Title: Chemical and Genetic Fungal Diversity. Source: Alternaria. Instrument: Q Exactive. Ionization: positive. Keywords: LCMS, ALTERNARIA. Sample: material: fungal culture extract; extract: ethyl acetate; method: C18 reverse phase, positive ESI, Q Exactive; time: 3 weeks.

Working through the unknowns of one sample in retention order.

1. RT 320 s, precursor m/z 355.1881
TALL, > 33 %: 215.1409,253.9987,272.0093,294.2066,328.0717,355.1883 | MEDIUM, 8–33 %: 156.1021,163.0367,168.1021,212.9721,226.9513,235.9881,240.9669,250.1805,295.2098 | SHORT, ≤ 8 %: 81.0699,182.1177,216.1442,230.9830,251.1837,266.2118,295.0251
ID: Likely formula C20H28O4 ([M+Na]+, ion C20H28NaO4+). Much of the strong signal is not assigned to this ion.

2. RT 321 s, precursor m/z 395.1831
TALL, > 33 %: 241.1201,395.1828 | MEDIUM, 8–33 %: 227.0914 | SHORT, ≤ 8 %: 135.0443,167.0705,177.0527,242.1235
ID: Tentative formulas, best first: C22H28NaO5+ (90% of fragment height). Low-mass fragments fit 167.0705 C9H11O3+.

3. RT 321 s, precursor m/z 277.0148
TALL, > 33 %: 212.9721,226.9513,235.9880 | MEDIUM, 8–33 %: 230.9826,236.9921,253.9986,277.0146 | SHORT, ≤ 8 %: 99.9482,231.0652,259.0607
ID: Reads as inorganic or metal-containing ion. Confidence 0.80.

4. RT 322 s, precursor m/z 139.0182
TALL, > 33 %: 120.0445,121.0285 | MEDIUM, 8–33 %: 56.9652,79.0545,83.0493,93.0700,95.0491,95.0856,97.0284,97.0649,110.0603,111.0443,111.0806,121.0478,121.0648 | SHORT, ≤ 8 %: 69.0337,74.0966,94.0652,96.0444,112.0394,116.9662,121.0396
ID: Reads as calcium adduct ion (CaC4H7N2O+). A better scan would help confirm this. Confidence 0.77.

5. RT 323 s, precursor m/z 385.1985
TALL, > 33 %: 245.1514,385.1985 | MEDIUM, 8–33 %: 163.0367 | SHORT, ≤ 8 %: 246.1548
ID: Likely formula C21H30O5 ([M+Na]+, ion C21H30NaO5+). Confidence 0.72.
Assigned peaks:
m/z 385.1985 C21H30NaO5+ (precursor)
m/z 245.1514 C14H22NaO2+
m/z 163.0367 C7H8NaO3+
Structure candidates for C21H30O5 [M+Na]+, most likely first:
Talarolutin A, CC1CC(=O)C2=C(O1)OC1(C)CCC3C(C)(C)C(O)CC(=O)C3(C)C1C2, p=6%
CC1CC(=O)C2=C(O1)OC1(C)CCC3(O)C(C)(C)CCC(=O)C3(C)C1C2, p=4%
none of these, p=90%

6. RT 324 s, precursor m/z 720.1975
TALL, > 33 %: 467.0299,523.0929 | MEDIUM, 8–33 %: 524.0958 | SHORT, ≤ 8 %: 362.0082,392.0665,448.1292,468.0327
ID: Not annotated.

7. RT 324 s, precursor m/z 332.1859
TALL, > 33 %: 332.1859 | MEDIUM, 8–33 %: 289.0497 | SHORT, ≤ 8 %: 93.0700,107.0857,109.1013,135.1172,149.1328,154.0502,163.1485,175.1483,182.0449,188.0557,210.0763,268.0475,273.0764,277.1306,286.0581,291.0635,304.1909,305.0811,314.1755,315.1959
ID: The ion is C19H26NO4+. Confidence 0.93.
Assigned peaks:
m/z 332.1859 C19H26NO4+ (precursor)
m/z 314.1755 C19H24NO3+
m/z 304.1909 C18H26NO3+
m/z 277.1306 C15H19NO4+•
m/z 210.0763 C10H12NO4+
m/z 182.0449 C8H8NO4+
m/z 175.1483 C13H19+
m/z 163.1485 C12H19+
m/z 154.0502 C7H8NO3+
m/z 149.1328 C11H17+
m/z 135.1172 C10H15+
m/z 109.1013 C8H13+
m/z 107.0857 C8H11+
m/z 93.0700 C7H9+

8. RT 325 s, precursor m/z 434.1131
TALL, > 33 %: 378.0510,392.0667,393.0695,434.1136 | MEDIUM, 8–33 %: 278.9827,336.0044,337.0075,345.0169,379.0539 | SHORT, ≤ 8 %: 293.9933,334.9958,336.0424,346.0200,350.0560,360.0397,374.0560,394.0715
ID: Mass differences fit C3H6 to 392.0667, C4H8 to 378.0510.

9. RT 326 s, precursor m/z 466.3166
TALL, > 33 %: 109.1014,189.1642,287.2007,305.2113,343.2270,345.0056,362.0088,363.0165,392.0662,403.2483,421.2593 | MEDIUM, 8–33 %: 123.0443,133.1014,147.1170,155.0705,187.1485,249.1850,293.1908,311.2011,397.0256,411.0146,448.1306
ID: Likely formula C26H40O6 ([M+NH4]+, ion C26H44NO6+). Confidence 0.99.
Assigned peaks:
m/z 421.2593 C24H37O6+
m/z 403.2483 C24H35O5+
m/z 305.2113 C19H29O3+
m/z 287.2007 C19H27O2+
m/z 249.1850 C16H25O2+
m/z 189.1642 C14H21+
m/z 187.1485 C14H19+
m/z 155.0705 C8H11O3+
m/z 147.1170 C11H15+
m/z 133.1014 C10H13+
m/z 123.0443 C7H7O2+
m/z 109.1014 C8H13+

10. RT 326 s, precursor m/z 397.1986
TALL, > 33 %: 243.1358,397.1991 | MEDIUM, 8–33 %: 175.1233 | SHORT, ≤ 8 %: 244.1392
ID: Likely formula C22H30O5 ([M+Na]+, ion C22H30NaO5+). Another ion of the same compound would help confirm this. Confidence 0.82.
Assigned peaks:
m/z 397.1991 C22H30NaO5+ (precursor)
m/z 243.1358 C14H20NaO2+

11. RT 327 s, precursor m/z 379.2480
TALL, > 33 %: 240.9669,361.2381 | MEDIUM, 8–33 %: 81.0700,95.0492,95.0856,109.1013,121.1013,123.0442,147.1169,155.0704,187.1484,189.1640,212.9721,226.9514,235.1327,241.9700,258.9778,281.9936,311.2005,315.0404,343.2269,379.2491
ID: Likely formula C22H34O5 ([M+H]+, ion C22H35O5+).

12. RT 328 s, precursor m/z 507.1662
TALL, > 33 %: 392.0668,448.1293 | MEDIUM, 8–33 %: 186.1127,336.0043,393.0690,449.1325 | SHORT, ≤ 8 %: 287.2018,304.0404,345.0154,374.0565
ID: No confident match or formula.

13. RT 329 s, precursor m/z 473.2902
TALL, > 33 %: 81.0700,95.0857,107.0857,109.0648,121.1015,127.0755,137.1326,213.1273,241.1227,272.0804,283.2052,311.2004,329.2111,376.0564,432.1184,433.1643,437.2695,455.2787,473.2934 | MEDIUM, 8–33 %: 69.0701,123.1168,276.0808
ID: Mass differences fit H2O to 455.2787, 2 H2O to 437.2695. Low-mass fragments fit 137.1326 C10H17+, 127.0755 C7H11O2+, 123.1168 C9H15+, 121.1015 C9H13+, 109.0648 C7H9O+, 107.0857 C8H11+, 95.0857 C7H11+, 81.0700 C6H9+, 69.0701 C5H9+.

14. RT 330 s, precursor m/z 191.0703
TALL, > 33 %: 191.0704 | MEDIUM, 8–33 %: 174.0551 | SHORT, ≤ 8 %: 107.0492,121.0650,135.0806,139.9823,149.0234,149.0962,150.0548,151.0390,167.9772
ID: Reads as calcium adduct ion (CaC5H15N2O3+). Confidence 0.74.

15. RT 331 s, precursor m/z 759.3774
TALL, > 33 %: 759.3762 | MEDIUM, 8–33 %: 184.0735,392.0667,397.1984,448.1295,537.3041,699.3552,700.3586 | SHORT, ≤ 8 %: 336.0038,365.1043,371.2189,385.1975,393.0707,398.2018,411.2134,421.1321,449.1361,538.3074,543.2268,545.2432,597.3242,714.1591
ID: Mass differences fit C2H4O2 to 699.3552, C6H10O5 to 597.3242.

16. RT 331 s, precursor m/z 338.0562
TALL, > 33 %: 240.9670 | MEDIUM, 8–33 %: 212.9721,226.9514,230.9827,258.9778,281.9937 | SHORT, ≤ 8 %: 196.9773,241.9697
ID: Reads as inorganic or metal-containing ion. Confidence 0.80.

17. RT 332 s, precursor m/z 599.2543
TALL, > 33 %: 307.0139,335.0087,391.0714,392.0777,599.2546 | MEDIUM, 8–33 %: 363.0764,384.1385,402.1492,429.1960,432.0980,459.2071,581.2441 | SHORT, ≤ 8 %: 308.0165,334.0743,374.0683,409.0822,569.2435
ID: Tentative formulas, best first: C30H39N4O7S+ (98% of fragment height). Mass differences fit H2O to 581.2441.

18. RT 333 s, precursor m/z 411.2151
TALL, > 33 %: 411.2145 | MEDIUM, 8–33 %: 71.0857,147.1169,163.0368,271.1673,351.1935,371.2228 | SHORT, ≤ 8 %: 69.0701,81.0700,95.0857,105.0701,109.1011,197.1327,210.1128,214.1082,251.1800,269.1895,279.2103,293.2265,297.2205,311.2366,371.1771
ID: Likely formula C23H32O5 ([M+Na]+, ion C23H32NaO5+). Confidence 0.86.
Assigned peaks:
m/z 411.2145 C23H32NaO5+ (precursor)
m/z 371.2228 C23H31O4+
m/z 351.1935 C21H28NaO3+
m/z 293.2265 C22H29+
m/z 279.2103 C21H27+
m/z 271.1673 C16H24NaO2+
m/z 269.1895 C19H25O+
m/z 251.1800 C19H23+
m/z 197.1327 C15H17+
m/z 163.0368 C7H8NaO3+
m/z 147.1169 C11H15+
m/z 109.1011 C8H13+
m/z 105.0701 C8H9+
m/z 95.0857 C7H11+
m/z 81.0700 C6H9+
m/z 71.0857 C5H11+
m/z 69.0701 C5H9+

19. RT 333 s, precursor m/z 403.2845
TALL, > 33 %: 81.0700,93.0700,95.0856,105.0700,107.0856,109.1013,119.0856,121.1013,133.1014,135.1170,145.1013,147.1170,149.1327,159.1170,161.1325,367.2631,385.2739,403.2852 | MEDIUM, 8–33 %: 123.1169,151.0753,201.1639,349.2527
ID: Tentatively terpestacin, CC1=CCC2(C)C(=O)C(O)=C(C(C)CO)C2CC=C(C)C(O)CCC(C)=CCC1 (C25H38O4, [M+H]+). Confidence 0.51.
Assigned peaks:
m/z 403.2852 C25H39O4+ (precursor)
m/z 385.2739 C25H37O3+
m/z 367.2631 C25H35O2+
m/z 349.2527 C25H33O+
m/z 201.1639 C15H21+
m/z 161.1325 C12H17+
m/z 159.1170 C12H15+
m/z 151.0753 C9H11O2+
m/z 149.1327 C11H17+
m/z 147.1170 C11H15+
m/z 145.1013 C11H13+
m/z 135.1170 C10H15+
m/z 133.1014 C10H13+
m/z 123.1169 C9H15+
m/z 121.1013 C9H13+
m/z 119.0856 C9H11+
m/z 109.1013 C8H13+
m/z 107.0856 C8H11+
m/z 105.0700 C8H9+
m/z 95.0856 C7H11+
m/z 93.0700 C7H9+
m/z 81.0700 C6H9+
Structure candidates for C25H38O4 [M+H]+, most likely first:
terpestacin, CC1=CCC2(C)C(=O)C(O)=C(C(C)CO)C2CC=C(C)C(O)CCC(C)=CCC1, p=51%
none of these, p=49%

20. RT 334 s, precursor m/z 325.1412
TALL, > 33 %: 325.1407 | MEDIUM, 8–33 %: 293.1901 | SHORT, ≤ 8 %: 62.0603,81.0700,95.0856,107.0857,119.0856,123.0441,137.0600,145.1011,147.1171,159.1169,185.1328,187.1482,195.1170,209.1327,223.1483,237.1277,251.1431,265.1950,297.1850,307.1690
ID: Likely formula C18H22O4 ([M+Na]+, ion C18H22NaO4+). Another ion of the same compound would help confirm this. Confidence 0.88.
Assigned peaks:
m/z 325.1407 C18H22NaO4+ (precursor)
m/z 251.1431 C18H19O+
m/z 237.1277 C17H17O+
m/z 223.1483 C17H19+
m/z 209.1327 C16H17+
m/z 195.1170 C15H15+
m/z 187.1482 C14H19+
m/z 185.1328 C14H17+
m/z 159.1169 C12H15+
m/z 147.1171 C11H15+
m/z 145.1011 C11H13+
m/z 137.0600 C8H9O2+
m/z 123.0441 C7H7O2+
m/z 119.0856 C9H11+
m/z 107.0857 C8H11+
m/z 95.0856 C7H11+
m/z 81.0700 C6H9+

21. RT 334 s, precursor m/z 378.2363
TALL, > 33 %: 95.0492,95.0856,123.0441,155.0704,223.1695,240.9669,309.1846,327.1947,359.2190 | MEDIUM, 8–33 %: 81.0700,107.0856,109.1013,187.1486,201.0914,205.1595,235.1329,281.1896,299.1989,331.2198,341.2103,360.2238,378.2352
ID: Low-mass fragments fit 155.0704 C8H11O3+, 123.0441 C7H7O2+, 109.1013 C8H13+, 107.0856 C8H11+, 95.0856 C7H11+, 95.0492 C6H7O+, 81.0700 C6H9+.

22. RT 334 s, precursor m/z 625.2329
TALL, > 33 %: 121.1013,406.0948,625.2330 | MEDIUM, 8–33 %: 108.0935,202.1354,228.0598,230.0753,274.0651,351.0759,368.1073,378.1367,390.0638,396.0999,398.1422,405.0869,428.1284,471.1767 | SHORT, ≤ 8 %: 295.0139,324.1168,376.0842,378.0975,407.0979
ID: Low-mass fragments fit 121.1013 C9H13+.
